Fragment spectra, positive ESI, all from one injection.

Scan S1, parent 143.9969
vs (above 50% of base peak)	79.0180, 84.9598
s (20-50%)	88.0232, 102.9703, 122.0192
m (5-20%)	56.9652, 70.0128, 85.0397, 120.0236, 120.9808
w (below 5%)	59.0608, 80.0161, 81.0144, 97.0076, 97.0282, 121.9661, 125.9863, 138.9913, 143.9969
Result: Low-mass fragments fit 79.0180 C5H3O+. Formula: undetermined. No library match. Retention time: 2.1 min.

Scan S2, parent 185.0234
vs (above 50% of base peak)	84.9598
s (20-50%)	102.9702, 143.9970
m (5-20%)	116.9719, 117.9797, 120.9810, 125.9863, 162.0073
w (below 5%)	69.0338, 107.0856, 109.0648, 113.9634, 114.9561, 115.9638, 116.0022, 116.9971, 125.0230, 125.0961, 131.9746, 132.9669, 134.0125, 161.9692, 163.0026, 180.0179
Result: Probably not a sample metabolite as such: calcium adduct ion, CaC5H9N2O3+. Retention time: 2.2 min.

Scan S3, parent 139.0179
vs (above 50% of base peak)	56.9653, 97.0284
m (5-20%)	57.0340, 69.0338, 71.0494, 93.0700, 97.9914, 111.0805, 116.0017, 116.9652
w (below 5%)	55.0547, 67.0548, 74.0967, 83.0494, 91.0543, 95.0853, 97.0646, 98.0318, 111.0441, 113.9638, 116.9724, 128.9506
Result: Probably not a sample metabolite as such: calcium adduct ion, CaC4H7N2O+. A better scan would help confirm this. Retention time: 2.2 min.

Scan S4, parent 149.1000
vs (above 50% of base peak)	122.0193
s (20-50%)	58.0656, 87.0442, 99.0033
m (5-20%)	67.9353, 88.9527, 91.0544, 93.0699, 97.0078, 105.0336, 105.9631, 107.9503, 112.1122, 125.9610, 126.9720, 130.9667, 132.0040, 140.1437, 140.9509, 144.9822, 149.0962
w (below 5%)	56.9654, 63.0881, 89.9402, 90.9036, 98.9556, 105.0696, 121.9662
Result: Tentative composition C7H17OS+. A better scan would help confirm this. Some main peaks are unassigned, so the spectrum may be mixed. Retention time: 2.3 min.

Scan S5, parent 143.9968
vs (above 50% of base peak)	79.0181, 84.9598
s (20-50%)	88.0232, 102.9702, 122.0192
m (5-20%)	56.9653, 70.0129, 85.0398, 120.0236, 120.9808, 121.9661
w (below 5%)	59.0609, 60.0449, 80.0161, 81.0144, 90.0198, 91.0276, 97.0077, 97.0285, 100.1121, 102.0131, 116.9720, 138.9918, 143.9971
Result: Low-mass fragments fit 79.0181 C5H3O+. Formula: undetermined. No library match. Retention time: 2.3 min.

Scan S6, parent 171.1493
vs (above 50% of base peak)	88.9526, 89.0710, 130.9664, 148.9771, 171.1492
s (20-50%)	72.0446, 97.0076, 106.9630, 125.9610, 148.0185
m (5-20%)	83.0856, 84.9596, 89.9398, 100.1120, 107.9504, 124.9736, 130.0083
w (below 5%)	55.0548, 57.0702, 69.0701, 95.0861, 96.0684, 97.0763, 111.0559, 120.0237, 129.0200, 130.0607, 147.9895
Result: Ion C9H19N2O+, likely [M+H]+ of C9H18N2O; structure open. Some main peaks are unassigned, so the spectrum may be mixed. Retention time: 2.3 min.

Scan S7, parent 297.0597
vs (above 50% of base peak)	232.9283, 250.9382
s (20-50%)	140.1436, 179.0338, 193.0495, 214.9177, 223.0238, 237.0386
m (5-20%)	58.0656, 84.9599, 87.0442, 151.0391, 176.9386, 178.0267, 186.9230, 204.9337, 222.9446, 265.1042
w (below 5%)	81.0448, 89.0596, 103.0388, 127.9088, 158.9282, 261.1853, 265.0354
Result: Tentative composition C13H13O8+. Some main peaks are unassigned, so the spectrum may be mixed. Retention time: 2.4 min.

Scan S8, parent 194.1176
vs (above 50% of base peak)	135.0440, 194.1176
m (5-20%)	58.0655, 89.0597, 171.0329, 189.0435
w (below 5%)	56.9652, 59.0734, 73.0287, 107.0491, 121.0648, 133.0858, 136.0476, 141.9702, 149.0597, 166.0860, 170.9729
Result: Ion C11H16NO2+, likely [M]+ of C11H16NO2; structure open. Retention time: 2.4 min.
Chance of each structure for C11H16NO2 [M]+: 0.57 (4-carboxyphenyl)methyl-trimethylazanium, C[N+](C)(C)Cc1ccc(C(=O)O)cc1; 0.06 (3-carboxyphenyl)methyl-trimethylazanium, C[N+](C)(C)Cc1cccc(C(=O)O)c1; 0.37 other
Fragment ions: 194.1176 C11H16NO2+ precursor; 135.0440 C8H7O2+ (loss of C3H9N); 107.0491 C7H7O+ (loss of C4H9NO); 58.0655 C3H8N+

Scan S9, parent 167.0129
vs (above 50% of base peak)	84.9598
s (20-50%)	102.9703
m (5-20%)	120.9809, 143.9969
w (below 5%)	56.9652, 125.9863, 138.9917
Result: Reads as inorganic or metal-containing ion. Retention time: 2.5 min.

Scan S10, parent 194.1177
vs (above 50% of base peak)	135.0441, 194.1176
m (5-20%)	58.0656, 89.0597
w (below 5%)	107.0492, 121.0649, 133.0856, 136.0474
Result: Ion C11H16NO2+, likely [M]+ of C11H16NO2; structure open. Retention time: 2.6 min.
Chance of each structure for C11H16NO2 [M]+: 0.57 (4-carboxyphenyl)methyl-trimethylazanium, C[N+](C)(C)Cc1ccc(C(=O)O)cc1; 0.06 (3-carboxyphenyl)methyl-trimethylazanium, C[N+](C)(C)Cc1cccc(C(=O)O)c1; 0.37 other
Fragment ions: 194.1176 C11H16NO2+ precursor; 135.0441 C8H7O2+ (loss of C3H9N); 107.0492 C7H7O+ (loss of C4H9NO); 58.0656 C3H8N+

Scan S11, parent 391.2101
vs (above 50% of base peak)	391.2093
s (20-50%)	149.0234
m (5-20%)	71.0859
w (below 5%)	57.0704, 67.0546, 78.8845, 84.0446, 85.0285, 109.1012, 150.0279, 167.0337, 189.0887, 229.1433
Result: Ion C20H32NaO6+, likely [M+Na]+ of C20H32O6; structure open. A better scan would help confirm this. Retention time: 2.7 min.
Fragment ions: 391.2093 C20H32NaO6+ precursor; 229.1433 C12H21O4+; 167.0337 C8H7O4+; 149.0234 C8H5O3+; 109.1012 C8H13+; 71.0859 C5H11+; 57.0704 C4H9+

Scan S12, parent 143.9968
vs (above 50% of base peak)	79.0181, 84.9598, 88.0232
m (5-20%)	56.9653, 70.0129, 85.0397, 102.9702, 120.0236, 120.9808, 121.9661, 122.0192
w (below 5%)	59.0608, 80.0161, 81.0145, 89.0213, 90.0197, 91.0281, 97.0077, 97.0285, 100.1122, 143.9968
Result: Low-mass fragments fit 79.0181 C5H3O+. Formula: undetermined. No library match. Retention time: 2.7 min.

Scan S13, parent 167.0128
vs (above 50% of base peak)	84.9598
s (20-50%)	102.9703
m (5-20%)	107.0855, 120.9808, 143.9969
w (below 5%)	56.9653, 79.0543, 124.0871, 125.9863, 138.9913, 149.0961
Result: Reads as inorganic or metal-containing ion. Retention time: 2.7 min.

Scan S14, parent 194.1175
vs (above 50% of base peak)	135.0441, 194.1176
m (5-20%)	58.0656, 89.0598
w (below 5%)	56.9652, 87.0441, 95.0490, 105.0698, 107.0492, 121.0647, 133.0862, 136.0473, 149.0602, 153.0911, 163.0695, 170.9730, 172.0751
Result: Ion C11H16NO2+, likely [M]+ of C11H16NO2; structure open. Retention time: 2.8 min.
Chance of each structure for C11H16NO2 [M]+: 0.57 (4-carboxyphenyl)methyl-trimethylazanium, C[N+](C)(C)Cc1ccc(C(=O)O)cc1; 0.06 (3-carboxyphenyl)methyl-trimethylazanium, C[N+](C)(C)Cc1cccc(C(=O)O)c1; 0.37 other
Fragment ions: 194.1176 C11H16NO2+ precursor; 153.0911 C9H13O2+ (loss of C2H3N); 135.0441 C8H7O2+ (loss of C3H9N); 107.0492 C7H7O+ (loss of C4H9NO); 58.0656 C3H8N+

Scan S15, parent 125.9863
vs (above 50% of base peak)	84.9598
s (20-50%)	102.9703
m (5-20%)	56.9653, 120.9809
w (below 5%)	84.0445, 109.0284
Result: Probably not a sample metabolite as such: calcium adduct ion, CaC3H4NO2+. Retention time: 2.8 min.

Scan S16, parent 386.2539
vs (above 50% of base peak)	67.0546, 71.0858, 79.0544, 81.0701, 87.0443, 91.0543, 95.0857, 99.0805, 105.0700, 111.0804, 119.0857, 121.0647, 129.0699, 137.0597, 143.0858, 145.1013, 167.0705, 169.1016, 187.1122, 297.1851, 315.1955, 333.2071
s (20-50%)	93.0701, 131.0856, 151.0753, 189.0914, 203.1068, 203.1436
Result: Tentative composition C20H36NO6+. Retention time: 2.8 min.
Fragment ions: 333.2071 C20H29O4+ (loss of 2 H2O + NH3); 315.1955 C20H27O3+ (loss of H9NO3); 297.1851 C20H25O2+ (loss of H11NO4); 203.1436 C14H19O+; 203.1068 C13H15O2+; 189.0914 C12H13O2+; 187.1122 C13H15O+; 169.1016 C13H13+; 167.0705 C9H11O3+; 151.0753 C9H11O2+; 145.1013 C11H13+; 143.0858 C11H11+; 137.0597 C8H9O2+; 131.0856 C10H11+; 129.0699 C10H9+; 121.0647 C8H9O+; 119.0857 C9H11+; 111.0804 C7H11O+; 105.0700 C8H9+; 99.0805 C6H11O+; 95.0857 C7H11+; 93.0701 C7H9+; 91.0543 C7H7+; 87.0443 C4H7O2+; 81.0701 C6H9+; 79.0544 C6H7+; 71.0858 C5H11+; 67.0546 C5H7+

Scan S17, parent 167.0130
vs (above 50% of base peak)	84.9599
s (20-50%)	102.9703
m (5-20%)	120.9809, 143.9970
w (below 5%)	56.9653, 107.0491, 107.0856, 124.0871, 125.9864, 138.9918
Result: Reads as inorganic or metal-containing ion. Retention time: 2.9 min.

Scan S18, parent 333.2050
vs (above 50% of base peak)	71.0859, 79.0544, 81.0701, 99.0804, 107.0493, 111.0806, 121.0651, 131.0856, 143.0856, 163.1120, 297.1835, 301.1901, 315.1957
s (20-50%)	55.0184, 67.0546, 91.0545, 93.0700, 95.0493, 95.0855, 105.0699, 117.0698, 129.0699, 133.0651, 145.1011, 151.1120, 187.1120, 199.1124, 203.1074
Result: Ion C20H29O4+, likely [M+H]+ of C20H28O4; structure open. Retention time: 2.9 min.
Fragment ions: 315.1957 C20H27O3+ (loss of H2O); 297.1835 C20H25O2+ (loss of 2 H2O); 203.1074 C13H15O2+; 199.1124 C14H15O+; 187.1120 C13H15O+; 163.1120 C11H15O+; 151.1120 C10H15O+; 145.1011 C11H13+; 143.0856 C11H11+; 133.0651 C9H9O+; 131.0856 C10H11+; 129.0699 C10H9+; 121.0651 C8H9O+; 117.0698 C9H9+; 111.0806 C7H11O+; 107.0493 C7H7O+; 105.0699 C8H9+; 99.0804 C6H11O+; 95.0855 C7H11+; 95.0493 C6H7O+; 93.0700 C7H9+; 91.0545 C7H7+; 81.0701 C6H9+; 79.0544 C6H7+; 71.0859 C5H11+; 67.0546 C5H7+; 55.0184 C3H3O+

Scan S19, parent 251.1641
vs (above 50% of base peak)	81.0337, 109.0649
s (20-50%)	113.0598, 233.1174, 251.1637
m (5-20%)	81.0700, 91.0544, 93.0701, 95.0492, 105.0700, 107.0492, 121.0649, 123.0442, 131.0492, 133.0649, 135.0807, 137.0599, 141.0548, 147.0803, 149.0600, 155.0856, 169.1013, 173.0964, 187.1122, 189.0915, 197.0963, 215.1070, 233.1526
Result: Ion C15H23O3+, likely [M+H]+ of C15H22O3; structure open. Retention time: 2.9 min.
Fragment ions: 251.1637 C15H23O3+ precursor; 233.1526 C15H21O2+ (loss of H2O); 189.0915 C12H13O2+ (loss of C3H10O); 187.1122 C13H15O+ (loss of C2H8O2); 173.0964 C12H13O+ (loss of C3H10O2); 169.1013 C13H13+ (loss of C2H10O3); 155.0856 C12H11+ (loss of C3H12O3); 149.0600 C9H9O2+; 147.0803 C10H11O+; 141.0548 C7H9O3+; 137.0599 C8H9O2+; 135.0807 C9H11O+; 133.0649 C9H9O+; 131.0492 C9H7O+; 123.0442 C7H7O2+; 121.0649 C8H9O+; 113.0598 C6H9O2+; 109.0649 C7H9O+; 107.0492 C7H7O+; 105.0700 C8H9+; 95.0492 C6H7O+; 93.0701 C7H9+; 91.0544 C7H7+; 81.0700 C6H9+; 81.0337 C5H5O+

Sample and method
Source given for the study: environmental samples
Acquired on: Q Exactive
Preparation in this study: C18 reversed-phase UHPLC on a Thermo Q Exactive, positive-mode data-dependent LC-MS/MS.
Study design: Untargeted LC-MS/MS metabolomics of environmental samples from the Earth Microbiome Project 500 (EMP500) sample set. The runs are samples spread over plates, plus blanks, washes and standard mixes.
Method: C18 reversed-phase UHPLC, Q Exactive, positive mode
Data set: EMP 500 Metabolomics
